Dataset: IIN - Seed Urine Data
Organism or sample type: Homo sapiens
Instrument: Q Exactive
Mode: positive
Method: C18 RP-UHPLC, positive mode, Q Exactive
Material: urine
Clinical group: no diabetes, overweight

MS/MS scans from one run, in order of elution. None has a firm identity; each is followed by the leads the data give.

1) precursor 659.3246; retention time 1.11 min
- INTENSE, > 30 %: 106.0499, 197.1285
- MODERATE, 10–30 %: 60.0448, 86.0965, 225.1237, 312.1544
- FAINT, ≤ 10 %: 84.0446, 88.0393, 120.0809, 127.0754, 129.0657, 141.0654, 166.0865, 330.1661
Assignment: Tentative composition C28H47N6O12+. Estimated probability 0.89.
Structure candidates for C14H23N3O6 [2M+H]+, most likely first: 0.20 CC(C)CC(NC(=O)C1CCC(=O)N1)C(=O)NC(CO)C(=O)O (in silico); 0.80 none of these
Peaks: 60.0448 C2H6NO+; 84.0446 C4H6NO+; 86.0965 C5H12N+; 88.0393 C3H6NO2+; 106.0499 C3H8NO3+; 197.1285 C10H17N2O2+; 225.1237 C11H17N2O3+; 312.1544 C14H22N3O5+; 330.1661 C14H24N3O6+

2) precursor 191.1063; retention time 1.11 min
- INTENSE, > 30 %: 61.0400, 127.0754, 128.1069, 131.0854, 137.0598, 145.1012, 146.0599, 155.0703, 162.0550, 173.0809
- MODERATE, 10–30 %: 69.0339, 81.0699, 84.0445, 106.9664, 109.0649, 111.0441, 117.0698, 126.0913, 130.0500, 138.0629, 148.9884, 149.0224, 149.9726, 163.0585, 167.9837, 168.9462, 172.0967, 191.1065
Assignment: Tentative composition C12H15O2+. Some main peaks are unassigned, so the spectrum may be mixed.

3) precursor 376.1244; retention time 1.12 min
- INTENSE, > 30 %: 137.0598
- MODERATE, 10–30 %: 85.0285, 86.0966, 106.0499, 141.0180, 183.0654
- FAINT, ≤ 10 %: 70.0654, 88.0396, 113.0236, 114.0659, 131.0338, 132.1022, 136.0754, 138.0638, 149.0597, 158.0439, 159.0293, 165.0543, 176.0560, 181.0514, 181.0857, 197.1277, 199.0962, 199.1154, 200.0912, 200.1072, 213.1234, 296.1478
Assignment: Tentative composition C15H22NO10+. Estimated probability 0.77.
Peaks: 85.0285 C4H5O2+; 137.0598 C8H9O2+; 141.0180 C6H5O4+; 149.0597 C9H9O2+; 183.0654 C9H11O4+; 199.0962 C10H15O4+; 200.1072 C13H14NO+

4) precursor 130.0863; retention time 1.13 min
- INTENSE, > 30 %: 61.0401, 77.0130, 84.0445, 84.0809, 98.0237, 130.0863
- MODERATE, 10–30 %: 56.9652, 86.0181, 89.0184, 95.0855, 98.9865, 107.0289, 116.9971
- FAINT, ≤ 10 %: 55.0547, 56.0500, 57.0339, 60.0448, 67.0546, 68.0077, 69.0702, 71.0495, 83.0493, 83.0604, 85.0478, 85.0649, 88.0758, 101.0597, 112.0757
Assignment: Likely formula C6H11NO2 ([M+H]+, ion C6H12NO2+). Some main peaks are unassigned, so the spectrum may be mixed.

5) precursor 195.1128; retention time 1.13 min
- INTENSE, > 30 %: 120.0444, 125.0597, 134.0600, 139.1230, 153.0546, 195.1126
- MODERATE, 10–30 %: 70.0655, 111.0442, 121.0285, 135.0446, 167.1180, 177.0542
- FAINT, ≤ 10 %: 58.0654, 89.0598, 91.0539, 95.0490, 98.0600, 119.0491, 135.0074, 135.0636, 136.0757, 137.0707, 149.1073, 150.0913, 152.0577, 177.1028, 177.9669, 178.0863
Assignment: Likely formula C10H14N2O2 ([M+H]+, ion C10H15N2O2+). Estimated probability 0.75.
Structure candidates for C10H14N2O2 [M+H]+, most likely first: 0.11 O=C1C2CCCN2C(=O)C2CCCN12; 0.89 none of these
Peaks: 58.0654 C3H8N+; 70.0655 C4H8N+; 91.0539 C7H7+; 95.0490 C6H7O+; 98.0600 C5H8NO+ (loss of C5H7NO); 111.0442 C6H7O2+ (loss of C4H8N2); 119.0491 C8H7O+ (loss of C2H8N2O); 120.0444 C7H6NO+ (loss of C3H9NO); 121.0285 C7H5O2+ (loss of C3H10N2); 125.0597 C7H9O2+ (loss of C3H6N2); 134.0600 C8H8NO+ (loss of C2H7NO); 135.0446 C8H7O2+ (loss of C2H8N2); 136.0757 C8H10NO+ (loss of C2H5NO); 137.0707 C7H9N2O+ (loss of C3H6O); 139.1230 C8H15N2+ (loss of C2O2); 149.1073 C9H13N2+ (loss of CH2O2); 150.0913 C9H12NO+ (loss of CH3NO); 152.0577 C7H8N2O2+•; 167.1180 C9H15N2O+ (loss of CO); 177.1028 C10H13N2O+ (loss of H2O); 178.0863 C10H12NO2+ (loss of NH3); 195.1126 precursor

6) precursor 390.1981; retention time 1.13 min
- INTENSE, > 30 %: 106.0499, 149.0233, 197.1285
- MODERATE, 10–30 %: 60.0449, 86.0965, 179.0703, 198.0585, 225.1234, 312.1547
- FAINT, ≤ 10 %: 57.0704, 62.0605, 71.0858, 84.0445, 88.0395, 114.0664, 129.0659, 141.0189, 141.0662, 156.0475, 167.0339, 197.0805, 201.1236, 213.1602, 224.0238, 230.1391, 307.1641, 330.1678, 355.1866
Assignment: Small ions: 106.0499 C3H8NO3+, 86.0965 C5H12N+, 84.0445 C4H6NO+, 60.0449 C2H6NO+. Often a marker: 86.0965 (leucine or isoleucine immonium); isomers are possible. No confident formula. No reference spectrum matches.

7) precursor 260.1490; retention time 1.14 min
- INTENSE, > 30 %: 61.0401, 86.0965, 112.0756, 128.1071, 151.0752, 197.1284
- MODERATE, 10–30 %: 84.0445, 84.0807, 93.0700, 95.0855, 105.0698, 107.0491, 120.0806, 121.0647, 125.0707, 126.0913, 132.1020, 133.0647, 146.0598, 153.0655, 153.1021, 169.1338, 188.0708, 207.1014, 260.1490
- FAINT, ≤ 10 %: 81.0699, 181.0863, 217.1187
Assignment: Likely formula C12H21NO5 ([M+H]+, ion C12H22NO5+). This scan alone may not settle the call. Estimated probability 0.75.
Peaks: 81.0699 C6H9+; 84.0445 C4H6NO+; 84.0807 C5H10N+; 86.0965 C5H12N+; 93.0700 C7H9+; 95.0855 C7H11+; 105.0698 C8H9+; 107.0491 C7H7O+; 112.0756 C6H10NO+; 120.0806 C8H10N+; 121.0647 C8H9O+; 126.0913 C7H12NO+; 128.1071 C7H14NO+; 132.1020 C6H14NO2+; 133.0647 C9H9O+; 146.0598 C9H8NO+; 151.0752 C9H11O2+; 181.0863 C10H13O3+ (loss of C2H9NO2); 207.1014 C12H15O3+ (loss of 2 H2O + NH3); 260.1490 precursor

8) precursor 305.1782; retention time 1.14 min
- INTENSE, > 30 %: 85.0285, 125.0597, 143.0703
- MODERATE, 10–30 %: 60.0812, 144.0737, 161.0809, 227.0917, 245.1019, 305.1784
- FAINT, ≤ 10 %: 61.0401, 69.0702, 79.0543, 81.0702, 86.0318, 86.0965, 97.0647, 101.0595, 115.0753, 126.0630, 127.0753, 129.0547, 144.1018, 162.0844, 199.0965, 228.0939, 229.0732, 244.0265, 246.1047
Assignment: Small ions: 161.0809 C7H13O4+, 143.0703 C7H11O3+, 115.0753 C6H11O2+, 97.0647 C6H9O+, 85.0285 C4H5O2+, 69.0702 C5H9+, 60.0812 C3H10N+. Often a marker: 85.0285 (the acylcarnitine marker); isomers are possible. No confident formula. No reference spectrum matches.

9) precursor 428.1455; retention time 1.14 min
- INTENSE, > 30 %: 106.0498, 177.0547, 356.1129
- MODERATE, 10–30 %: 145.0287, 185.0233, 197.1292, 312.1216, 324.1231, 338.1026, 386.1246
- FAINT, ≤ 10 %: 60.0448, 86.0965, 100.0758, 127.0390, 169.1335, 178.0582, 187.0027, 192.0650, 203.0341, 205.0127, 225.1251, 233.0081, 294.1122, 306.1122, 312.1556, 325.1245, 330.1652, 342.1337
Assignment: Small ions: 169.1335 C9H17N2O+, 106.0498 C3H8NO3+, 100.0758 C5H10NO+, 86.0965 C5H12N+, 60.0448 C2H6NO+. Ranked ion formulas (unconfirmed): C21H22N3O7+, score 0.15. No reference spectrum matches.

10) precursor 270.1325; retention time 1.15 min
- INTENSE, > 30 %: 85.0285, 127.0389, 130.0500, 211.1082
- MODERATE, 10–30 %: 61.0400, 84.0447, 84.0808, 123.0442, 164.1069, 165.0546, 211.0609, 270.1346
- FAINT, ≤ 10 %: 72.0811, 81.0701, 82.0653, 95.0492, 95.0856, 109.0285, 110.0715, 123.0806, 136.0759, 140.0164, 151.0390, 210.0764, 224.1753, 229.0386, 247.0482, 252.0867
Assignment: Likely formula C13H19NO5 ([M+H]+, ion C13H20NO5+). Estimated probability 0.71.
Peaks: 72.0811 C4H10N+; 81.0701 C6H9+; 82.0653 C5H8N+; 84.0447 C4H6NO+; 84.0808 C5H10N+; 85.0285 C4H5O2+; 95.0492 C6H7O+; 95.0856 C7H11+; 109.0285 C6H5O2+; 123.0442 C7H7O2+; 123.0806 C8H11O+; 127.0389 C6H7O3+; 130.0500 C5H8NO3+; 136.0759 C8H10NO+; 164.1069 C10H14NO+; 165.0546 C9H9O3+; 211.0609 C10H11O5+ (loss of C3H9N); 270.1346 precursor

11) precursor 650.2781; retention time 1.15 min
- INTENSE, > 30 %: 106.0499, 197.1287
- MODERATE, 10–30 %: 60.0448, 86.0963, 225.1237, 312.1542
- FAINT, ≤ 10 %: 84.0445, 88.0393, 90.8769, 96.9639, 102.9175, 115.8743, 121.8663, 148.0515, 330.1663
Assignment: Small ions: 106.0499 C3H8NO3+, 88.0393 C3H6NO2+, 86.0963 C5H12N+, 84.0445 C4H6NO+, 60.0448 C2H6NO+. Often a marker: 86.0963 (leucine or isoleucine immonium); isomers are possible. No confident formula. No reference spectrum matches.

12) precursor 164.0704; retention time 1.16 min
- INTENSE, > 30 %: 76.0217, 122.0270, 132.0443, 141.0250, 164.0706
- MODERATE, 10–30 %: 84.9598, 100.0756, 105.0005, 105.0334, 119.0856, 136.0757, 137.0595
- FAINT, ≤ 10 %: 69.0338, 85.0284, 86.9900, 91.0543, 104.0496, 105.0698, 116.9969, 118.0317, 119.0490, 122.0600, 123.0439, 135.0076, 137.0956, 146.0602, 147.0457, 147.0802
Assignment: Tentative composition C9H10NO2+. Some main peaks are unassigned, so the spectrum may be mixed.

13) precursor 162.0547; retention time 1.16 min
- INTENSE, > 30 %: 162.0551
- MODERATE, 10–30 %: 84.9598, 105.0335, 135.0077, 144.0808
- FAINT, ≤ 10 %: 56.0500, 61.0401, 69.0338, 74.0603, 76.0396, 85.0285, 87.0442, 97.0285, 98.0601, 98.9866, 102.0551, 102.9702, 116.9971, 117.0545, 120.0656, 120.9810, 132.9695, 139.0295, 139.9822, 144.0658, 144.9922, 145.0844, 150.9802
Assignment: Tentative composition C9H8NO2+.

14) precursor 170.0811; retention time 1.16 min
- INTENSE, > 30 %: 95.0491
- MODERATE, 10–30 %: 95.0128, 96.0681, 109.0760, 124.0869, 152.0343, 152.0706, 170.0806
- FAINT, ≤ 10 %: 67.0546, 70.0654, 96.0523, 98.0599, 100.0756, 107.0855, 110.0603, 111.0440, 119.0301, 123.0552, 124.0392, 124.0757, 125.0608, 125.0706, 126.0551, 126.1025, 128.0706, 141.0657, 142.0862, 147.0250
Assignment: Likely formula C8H11NO3 ([M+H]+, ion C8H12NO3+). Estimated probability 0.71.
Structure candidates for C8H11NO3 [M+H]+, most likely first: 0.11 2-[[(2E,4E)-hexa-2,4-dienoyl]amino]acetic acid, CC=CC=CC(=O)NCC(=O)O (in silico); 0.89 none of these
Peaks: 67.0546 C5H7+; 95.0128 C5H3O2+ (loss of C3H9NO); 95.0491 C6H7O+ (loss of C2H5NO2); 100.0756 C5H10NO+ (loss of C3H2O2); 111.0440 C6H7O2+ (loss of C2H5NO); 124.0392 C6H6NO2+ (loss of C2H6O); 124.0757 C7H10NO+ (loss of CH2O2); 142.0862 C7H12NO2+ (loss of CO); 152.0706 C8H10NO2+ (loss of H2O); 170.0806 precursor

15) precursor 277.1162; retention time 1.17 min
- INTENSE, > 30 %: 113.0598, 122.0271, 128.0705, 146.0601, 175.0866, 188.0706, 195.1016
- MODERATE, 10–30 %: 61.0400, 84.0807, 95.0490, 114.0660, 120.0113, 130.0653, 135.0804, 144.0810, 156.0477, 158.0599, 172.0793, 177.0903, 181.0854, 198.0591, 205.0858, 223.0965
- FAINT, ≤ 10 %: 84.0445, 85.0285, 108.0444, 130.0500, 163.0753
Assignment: Tentative composition C12H18N2NaO4+. Another ion of the same compound would help confirm this. Estimated probability 0.75.
Peaks: 84.0445 C4H6NO+; 84.0807 C5H10N+; 85.0285 C4H5O2+; 95.0490 C6H7O+; 108.0444 C6H6NO+; 113.0598 C6H9O2+; 128.0705 C6H10NO2+; 130.0500 C5H8NO3+; 130.0653 C9H8N+; 135.0804 C9H11O+; 144.0810 C10H10N+; 146.0601 C9H8NO+; 158.0599 C10H8NO+; 163.0753 C10H11O2+; 175.0866 C10H11N2O+; 181.0854 C10H13O3+ (loss of C2H5N2NaO); 188.0706 C11H10NO2+ (loss of CH8NNaO2); 195.1016 C11H15O3+ (loss of CH3N2NaO); 205.0858 C12H13O3+ (loss of H5N2NaO); 223.0965 C12H15O4+ (loss of H3N2Na)

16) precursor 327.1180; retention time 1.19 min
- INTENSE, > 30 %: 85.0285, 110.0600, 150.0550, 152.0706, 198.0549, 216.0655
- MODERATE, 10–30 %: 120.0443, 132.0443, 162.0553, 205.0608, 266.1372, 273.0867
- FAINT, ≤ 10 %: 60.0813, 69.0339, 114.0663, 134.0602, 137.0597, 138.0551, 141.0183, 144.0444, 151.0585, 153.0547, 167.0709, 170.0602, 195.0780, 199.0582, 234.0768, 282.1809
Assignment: Likely formula C14H18N2O7 ([M+H]+, ion C14H19N2O7+). Estimated probability 0.81.
Peaks: 69.0339 C4H5O+; 85.0285 C4H5O2+; 110.0600 C6H8NO+; 120.0443 C7H6NO+; 132.0443 C8H6NO+; 134.0602 C8H8NO+; 137.0597 C8H9O2+; 141.0183 C6H5O4+; 150.0550 C8H8NO2+; 152.0706 C8H10NO2+; 153.0547 C8H9O3+; 162.0553 C9H8NO2+; 170.0602 C11H8NO+; 198.0549 C12H8NO2+; 205.0608 C10H9N2O3+; 216.0655 C12H10NO3+; 234.0768 C12H12NO4+ (loss of C2H7NO3); 273.0867 C14H13N2O4+ (loss of 3 H2O)

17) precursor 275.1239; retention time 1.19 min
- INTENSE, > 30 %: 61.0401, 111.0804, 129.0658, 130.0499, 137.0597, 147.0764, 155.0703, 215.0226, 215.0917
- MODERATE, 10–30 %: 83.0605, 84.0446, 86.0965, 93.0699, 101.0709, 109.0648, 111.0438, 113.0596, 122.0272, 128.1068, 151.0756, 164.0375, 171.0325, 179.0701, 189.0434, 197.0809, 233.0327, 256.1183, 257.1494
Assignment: Tentative composition C11H19N2O6+. Estimated probability 0.63.
Peaks: 83.0605 C4H7N2+; 84.0446 C4H6NO+; 86.0965 C5H12N+; 93.0699 C7H9+; 101.0709 C4H9N2O+; 109.0648 C7H9O+; 111.0438 C6H7O2+; 111.0804 C7H11O+; 113.0596 C6H9O2+; 128.1068 C7H14NO+; 129.0658 C5H9N2O2+; 130.0499 C5H8NO3+; 137.0597 C8H9O2+; 147.0764 C5H11N2O3+; 151.0756 C9H11O2+; 155.0703 C8H11O3+; 179.0701 C10H11O3+ (loss of CH8N2O3); 197.0809 C10H13O4+ (loss of CH6N2O2); 215.0917 C10H15O5+ (loss of CH4N2O)

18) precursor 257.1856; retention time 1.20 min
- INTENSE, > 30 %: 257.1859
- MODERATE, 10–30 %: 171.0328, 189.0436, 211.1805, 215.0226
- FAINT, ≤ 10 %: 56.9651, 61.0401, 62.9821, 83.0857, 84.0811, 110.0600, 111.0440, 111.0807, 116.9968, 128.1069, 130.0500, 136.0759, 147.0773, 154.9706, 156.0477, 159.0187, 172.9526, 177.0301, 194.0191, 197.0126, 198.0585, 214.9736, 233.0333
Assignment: Composition C13H25N2O3+; not identified further. This scan alone may not settle the call.

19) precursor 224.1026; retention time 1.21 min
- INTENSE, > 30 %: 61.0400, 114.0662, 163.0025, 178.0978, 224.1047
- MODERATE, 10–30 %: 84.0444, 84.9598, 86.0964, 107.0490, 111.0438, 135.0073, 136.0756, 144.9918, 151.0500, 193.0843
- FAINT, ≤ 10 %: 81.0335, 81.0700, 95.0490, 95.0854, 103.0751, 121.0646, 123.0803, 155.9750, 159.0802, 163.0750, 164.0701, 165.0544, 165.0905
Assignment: Precursor loses CH2O2 to 178.0978. Small ions: 136.0756 C8H10NO+, 123.0803 C8H11O+, 121.0646 C8H9O+, 114.0662 C4H8N3O+, 111.0438 C6H7O2+, 107.0490 C7H7O+, 103.0751 C5H11O2+, 95.0854 C7H11+, 95.0490 C6H7O+, 86.0964 C5H12N+, 84.0444 C4H6NO+, 81.0700 C6H9+, 81.0335 C5H5O+. Often a marker: 136.0756 (tyrosine immonium); isomers are possible. No confident formula. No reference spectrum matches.
